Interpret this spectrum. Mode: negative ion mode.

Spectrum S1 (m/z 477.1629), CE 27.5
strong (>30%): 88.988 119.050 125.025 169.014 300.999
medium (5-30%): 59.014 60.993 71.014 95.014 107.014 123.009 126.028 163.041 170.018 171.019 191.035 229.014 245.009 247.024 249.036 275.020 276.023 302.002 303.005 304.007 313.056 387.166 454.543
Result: Formula candidates: C21H25N4O9- (score 0.34, explains 85%). By mass alone: 125.025 C6H5O3-, 95.014 C5H3O2-, 71.014 C3H3O2-, 59.014 C2H3O2-.

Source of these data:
Species named by the depositors: Punica granatum
Acquired on: Q Exactive
Project: Reference metabolome of Punica granatum, several tissues, redundant spectra removed
